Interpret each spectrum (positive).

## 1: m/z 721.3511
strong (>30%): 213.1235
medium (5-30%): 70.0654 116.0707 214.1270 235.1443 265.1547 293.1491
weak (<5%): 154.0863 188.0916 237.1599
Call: By mass alone: 116.0707 C5H10NO2+, 70.0654 C4H8N+. Often a marker: 70.0654 (proline immonium); isomers are possible. Retention time: 0.7 min.

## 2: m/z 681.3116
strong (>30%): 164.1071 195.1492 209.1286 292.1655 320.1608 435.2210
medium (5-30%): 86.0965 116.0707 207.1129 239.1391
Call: By mass alone: 164.1071 C10H14NO+, 116.0707 C5H10NO2+, 86.0965 C5H12N+. Often a marker: 86.0965 (leucine or isoleucine immonium); isomers are possible. Retention time: 0.7 min.

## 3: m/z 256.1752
strong (>30%): 89.0598 [C4H9O2+] 133.0860 239.1490 [C10H23O6+ (loss of NH3)]
medium (5-30%): 177.1123 [C8H17O4+ (loss of C2H9NO2)]
weak (<5%): 90.0631 151.0965 [C6H15O4+] 195.1228 240.1526
Call: Likely pentaethylene glycol, OCCOCCOCCOCCOCCO or a close isomer (C10H22O6, [M+NH4]+). Class: Organooxygen compounds. Estimated probability 0.75. Retention time: 0.7 min.
Possible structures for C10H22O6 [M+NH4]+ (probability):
- 0.46 pentaethylene glycol, OCCOCCOCCOCCOCCO
- 0.54 other

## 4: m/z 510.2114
strong (>30%): 86.0965 [C5H12N+] 116.0707 [C5H10NO2+] 128.1070 [C7H14NO+] 247.1110 283.1078 311.1057 426.1686 [C19H28N3O6S+ (loss of CH8O4)]
medium (5-30%): 104.0529 [C4H10NS+] 267.0796 313.1211 [C14H21N2O4S+]
Call: Likely formula C20H35N3O10S ([M+H]+, ion C20H36N3O10S+). Estimated probability 0.83. Retention time: 0.6 min.
Possible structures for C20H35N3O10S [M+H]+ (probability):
- 0.15 CSCCC(NC(=O)C(NCC(=O)C(O)C(O)C(O)CO)C(C)O)C(=O)N1CCCC1C(=O)O (in silico)
- 0.85 other

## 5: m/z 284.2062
strong (>30%): 89.0598 [C4H9O2+] 110.0713 133.0860 239.1491 [C10H23O6+ (loss of C2H7N)]
medium (5-30%): 120.0808 166.0612 177.1123 212.1183 257.1396 268.1077
Call: Likely formula C12H26O6 ([M+NH4]+, ion C12H30NO6+). Class: Organooxygen compounds. Estimated probability 0.81. Retention time: 0.6 min.

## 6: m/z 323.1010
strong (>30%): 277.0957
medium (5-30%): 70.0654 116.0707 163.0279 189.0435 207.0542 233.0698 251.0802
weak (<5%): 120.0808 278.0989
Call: Reads as metal adduct ion. Estimated probability 0.51. Retention time: 0.7 min.

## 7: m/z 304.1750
strong (>30%): 245.1285 [C14H17N2O2+ (loss of CH5N3)] 304.1763 [precursor]
medium (5-30%): 70.0654 [C4H8N+] 86.0966 [C5H12N+] 98.0601 [C5H8NO+] 159.1127 [C7H15N2O2+] 217.1339 [C13H17N2O+ (loss of C2H5N3O)] 244.1444 [C14H18N3O+ (loss of CH4N2O)] 246.1318 287.1501 [C15H19N4O2+ (loss of NH3)]
Call: Likely N=C(N)NCCCC1NC(=O)C(Cc2ccccc2)NC1=O or a close isomer (C15H21N5O2, [M+H]+). Class: Carboxylic acids and derivatives. Estimated probability 0.75. Retention time: 0.7 min.
Possible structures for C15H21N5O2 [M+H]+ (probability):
- 0.75 N=C(N)NCCCC1NC(=O)C(Cc2ccccc2)NC1=O
- 0.25 other

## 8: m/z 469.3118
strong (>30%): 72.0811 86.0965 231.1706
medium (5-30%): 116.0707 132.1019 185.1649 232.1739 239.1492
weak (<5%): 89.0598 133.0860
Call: By mass alone: 116.0707 C5H10NO2+, 86.0965 C5H12N+, 72.0811 C4H10N+. Often a marker: 86.0965 (leucine or isoleucine immonium); isomers are possible. Candidate ion formulas, none certain: C21H45N2O9+ 0.10. Retention time: 0.6 min.

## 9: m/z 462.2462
strong (>30%): 86.0966 [C5H12N+] 116.0707 [C5H10NO2+] 164.1072 [C10H14NO+] 188.0918 [C8H14NO4+] 230.1389 [C11H20NO4+] 235.1443 [C13H19N2O2+] 263.1390 283.1651 [C14H23N2O4+] 378.2032 [C19H28N3O5+ (loss of CH8O4)]
medium (5-30%): 212.1282 [C11H18NO3+]
Call: Likely formula C20H35N3O9 ([M+H]+, ion C20H36N3O9+). Estimated probability 0.84. Retention time: 0.6 min.
Possible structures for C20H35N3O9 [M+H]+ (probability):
- 0.07 CC(C)CC(NC(=O)C(C)NCC(=O)C(O)C(O)C(O)CO)C(=O)N1CCCC1C(=O)O (in silico)
- 0.05 CCC(C)C(NC(=O)C(C)NCC(=O)C(O)C(O)C(O)CO)C(=O)N1CCCC1C(=O)O (in silico)
- 0.88 other

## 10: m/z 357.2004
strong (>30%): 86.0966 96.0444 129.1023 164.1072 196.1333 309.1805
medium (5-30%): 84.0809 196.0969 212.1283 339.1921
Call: Candidate ion formulas, none certain: C17H29N2O6+ 0.79. The first would be C17H28N2O6 as [M+H]+. Assuming C17H29N2O6+: fragments: 339.1921 C17H27N2O5+, 309.1805 C16H25N2O4+, 212.1283 C11H18NO3+, 196.1333 C11H18NO2+, 196.0969 C10H14NO3+, 164.1072 C10H14NO+, 129.1023 C6H13N2O+, 96.0444 C5H6NO+, 86.0966 C5H12N+, 84.0809 C5H10N+. Retention time: 0.6 min.

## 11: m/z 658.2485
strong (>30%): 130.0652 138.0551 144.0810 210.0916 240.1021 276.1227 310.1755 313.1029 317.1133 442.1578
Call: By mass alone: 144.0810 C10H10N+, 138.0551 C7H8NO2+, 130.0652 C9H8N+. Often a marker: 130.0652 (indole methylene); isomers are possible. Retention time: 0.8 min.

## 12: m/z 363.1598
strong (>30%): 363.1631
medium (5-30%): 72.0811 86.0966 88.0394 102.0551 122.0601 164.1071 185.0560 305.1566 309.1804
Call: By mass alone: 164.1071 C10H14NO+, 102.0551 C4H8NO2+, 88.0394 C3H6NO2+, 86.0966 C5H12N+, 72.0811 C4H10N+. Often a marker: 86.0966 (leucine or isoleucine immonium); isomers are possible. Retention time: 0.7 min.

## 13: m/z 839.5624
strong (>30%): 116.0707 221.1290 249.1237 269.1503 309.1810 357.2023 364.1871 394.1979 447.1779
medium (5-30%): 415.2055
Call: By mass alone: 116.0707 C5H10NO2+. Retention time: 0.7 min.

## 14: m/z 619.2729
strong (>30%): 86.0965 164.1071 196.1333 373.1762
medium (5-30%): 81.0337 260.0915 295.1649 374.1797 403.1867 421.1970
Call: By mass alone: 164.1071 C10H14NO+, 86.0965 C5H12N+, 81.0337 C5H5O+. Often a marker: 86.0965 (leucine or isoleucine immonium); isomers are possible. Retention time: 0.7 min.

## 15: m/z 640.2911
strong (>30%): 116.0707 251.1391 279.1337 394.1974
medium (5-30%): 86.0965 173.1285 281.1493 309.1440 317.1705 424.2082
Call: By mass alone: 116.0707 C5H10NO2+, 86.0965 C5H12N+. Candidate ion formulas, none certain: C26H46N3O15+ 0.15. Retention time: 0.7 min.

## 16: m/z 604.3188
strong (>30%): 70.0654 [C4H8N+] 230.1134 [C9H16N3O4+] 230.1383 [C11H20NO4+]
medium (5-30%): 194.1176 [C11H16NO2+] 198.1125 [C10H16NO3+] 263.1752 [C15H23N2O2+] 291.1698 [C16H23N2O3+] 293.1855 [C16H25N2O3+] 311.1960 [C16H27N2O4+] 321.1807 [C17H25N2O4+]
Call: Likely formula C26H45N5O11 ([M+H]+, ion C26H46N5O11+). Estimated probability 0.82. Retention time: 0.6 min.

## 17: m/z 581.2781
strong (>30%): 419.2270 [C19H32N4NaO5+] 461.2373 581.2798 [precursor]
medium (5-30%): 138.0526 [C5H9NNaO2+] 228.0847 [C8H15NNaO5+] 235.1055 [C10H16N2NaO3+] 322.1737 [C14H25N3NaO4+] 348.1907 364.1849 545.2563
Call: Likely formula C25H42N4O10 ([M+Na]+, ion C25H42N4NaO10+). Estimated probability 0.78. Retention time: 0.7 min.

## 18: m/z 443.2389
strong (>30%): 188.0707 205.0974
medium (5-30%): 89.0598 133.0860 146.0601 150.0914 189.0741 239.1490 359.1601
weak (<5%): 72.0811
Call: By mass alone: 150.0914 C9H12NO+, 89.0598 C4H9O2+. Often a marker: 89.0598 (polyethylene glycol unit); isomers are possible. Candidate ion formulas, none certain: C21H35N2O8+ 0.41. Retention time: 0.7 min.

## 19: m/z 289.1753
strong (>30%): 130.0864 [C6H12NO2+] 144.1020 [C7H14NO2+]
medium (5-30%): 70.0654 [C4H8N+] 72.0811 [C4H10N+] 84.0809 [C5H10N+] 86.0965 [C5H12N+] 116.0706 [C5H10NO2+] 131.0815 [C5H11N2O2+] 143.1180 [C7H15N2O+] 159.0766 [C6H11N2O3+]
Call: Likely formula C13H24N2O5 ([M+H]+, ion C13H25N2O5+). Estimated probability 0.74. Retention time: 0.6 min.

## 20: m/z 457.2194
strong (>30%): 86.0966 [C5H12N+] 164.1072 [C10H14NO+] 230.1389 [C11H20NO4+] 373.1764 [C20H25N2O5+ (loss of CH8O4)]
medium (5-30%): 96.0444 [C5H6NO+] 196.1333 [C11H18NO2+] 212.1282 [C11H18NO3+] 260.0916 403.1877 [C21H27N2O6+ (loss of 3 H2O)] 421.1978 [C21H29N2O7+ (loss of 2 H2O)]
Call: Likely formula C21H32N2O9 ([M+H]+, ion C21H33N2O9+). Class: Carboxylic acids and derivatives. Estimated probability 0.80. Retention time: 0.6 min.

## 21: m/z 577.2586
strong (>30%): 305.0839 577.2574 [precursor]
medium (5-30%): 70.0655 [C4H8N+] 86.0965 [C5H12N+] 116.0705 [C5H10NO2+] 203.0525 [C6H12NaO6+] 245.0631 [C8H14NaO7+] 265.1545 [C14H21N2O3+] 329.0842 379.1846 [C17H28N2NaO6+]
Call: Best ion formula, uncertain: C23H42N2NaO13+. This ion alone may not settle the call. Estimated probability 0.72. Retention time: 0.7 min.

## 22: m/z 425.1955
strong (>30%): 86.0966 [C5H12N+] 164.1071 [C10H14NO+] 230.1388 [C11H20NO4+] 341.1533 [C16H25N2O4S+ (loss of CH8O4)] 371.1640 [C17H27N2O5S+ (loss of 3 H2O)] 389.1746 [C17H29N2O6S+ (loss of 2 H2O)]
medium (5-30%): 96.0444 [C5H6NO+] 194.1176 [C11H16NO2+] 212.1283 [C11H18NO3+] 228.0691 [C10H14NO3S+]
Call: Best ion formula, uncertain: C17H33N2O8S+. Estimated probability 0.57. Retention time: 0.7 min.

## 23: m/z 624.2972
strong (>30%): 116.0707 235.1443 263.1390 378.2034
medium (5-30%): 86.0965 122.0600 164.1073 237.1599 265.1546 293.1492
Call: By mass alone: 164.1073 C10H14NO+, 116.0707 C5H10NO2+, 86.0965 C5H12N+. Retention time: 0.6 min.

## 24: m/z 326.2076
strong (>30%): 70.0655 [C4H8N+] 213.1235 [C10H17N2O3+]
medium (5-30%): 86.0965 [C5H12N+] 88.1122 [C5H14N+] 89.0598 116.0707 [C5H10NO2+] 183.1493 [C10H19N2O+] 211.1443 [C11H19N2O2+] 303.0859 326.2088 [precursor]
Call: [M+H]+ of C16H27N3O4; a weak lead is Ile-Pro-Pro, CCC(C)C(N)C(=O)N1CCCC1C(=O)N1CCCC1C(=O)O or something close to it. Class: Polypeptides. Estimated probability 0.55. Retention time: 0.7 min.
Possible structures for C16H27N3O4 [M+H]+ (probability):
- 0.55 Ile-Pro-Pro, CCC(C)C(N)C(=O)N1CCCC1C(=O)N1CCCC1C(=O)O
- 0.13 Leu-Pro-Pro, CC(C)CC(N)C(=O)N1CCCC1C(=O)N1CCCC1C(=O)O
- 0.32 other

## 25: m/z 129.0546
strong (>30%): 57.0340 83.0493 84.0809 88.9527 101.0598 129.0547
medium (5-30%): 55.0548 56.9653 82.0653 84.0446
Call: Precursor loses CO to 101.0598, CH2O2 to 83.0493, C2H2O3 to 55.0548. By mass alone: 101.0598 C5H9O2+, 84.0446 C4H6NO+, 83.0493 C5H7O+, 57.0340 C3H5O+, 55.0548 C4H7+. Often a marker: 84.0446 (glutamate or glutamine fragment); isomers are possible. Retention time: 0.7 min.

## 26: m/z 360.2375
strong (>30%): 86.0966 105.0700 [C8H9+] 122.0965
medium (5-30%): 72.0811 89.0598 [C4H9O2+] 128.1071 133.0609 199.1806 200.1282 [C10H18NO3+] 239.1490 [C10H23O6+]
Call: Best ion formula, uncertain: C18H34NO6+. Estimated probability 0.78. Retention time: 0.6 min.

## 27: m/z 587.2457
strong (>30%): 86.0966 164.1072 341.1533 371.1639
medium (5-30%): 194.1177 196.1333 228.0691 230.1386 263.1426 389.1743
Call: Precursor loses C12H20O10 to 263.1426. By mass alone: 164.1072 C10H14NO+, 86.0966 C5H12N+. Often a marker: 86.0966 (leucine or isoleucine immonium); isomers are possible. Retention time: 0.8 min.

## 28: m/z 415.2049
strong (>30%): 331.1288 415.2056 [precursor]
medium (5-30%): 70.0655 [C4H8N+] 120.0808 [C8H10N+] 129.1023 [C6H13N2O+] 144.1020 [C7H14NO2+] 166.0864 [C9H12NO2+] 235.1078 253.1521 [C11H22N2NaO3+] 295.1623 [C13H24N2NaO4+]
Call: Likely formula C17H32N2O8 ([M+Na]+, ion C17H32N2NaO8+). Estimated probability 0.80. Retention time: 0.7 min.

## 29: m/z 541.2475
strong (>30%): 70.0655 [C4H8N+] 213.1236 [C10H17N2O3+] 541.2474 [precursor]
medium (5-30%): 116.0707 [C5H10NO2+] 216.1233 [C10H18NO4+] 282.1427 [C11H21N3NaO4+] 313.1546 320.1217 [C13H19N3NaO5+] 379.1938 421.2050
Call: Best ion formula, uncertain: C22H38N4NaO10+. Estimated probability 0.59. Retention time: 0.7 min.
Possible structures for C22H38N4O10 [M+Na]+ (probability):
- 0.07 CC(C)CC(NCC(=O)C(O)C(O)C(O)CO)C(=O)NC(CCC(N)=O)C(=O)N1CCCC1C(=O)O (in silico)
- 0.04 CCC(C)C(NCC(=O)C(O)C(O)C(O)CO)C(=O)NC(CCC(N)=O)C(=O)N1CCCC1C(=O)O (in silico)
- 0.89 other

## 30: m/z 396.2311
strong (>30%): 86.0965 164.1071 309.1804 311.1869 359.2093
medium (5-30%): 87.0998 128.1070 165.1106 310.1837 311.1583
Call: By mass alone: 164.1071 C10H14NO+, 86.0965 C5H12N+. Often a marker: 86.0965 (leucine or isoleucine immonium); isomers are possible. Retention time: 0.6 min.

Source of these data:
Sample origin: Homo sapiens
Acquired on: Q Exactive
Study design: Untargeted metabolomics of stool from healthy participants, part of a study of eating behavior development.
Clinical group: healthy
Method: C18 RP-UHPLC, Q Exactive, positive mode
Material: stool
Extract: ethanol-water (9:1)
Title: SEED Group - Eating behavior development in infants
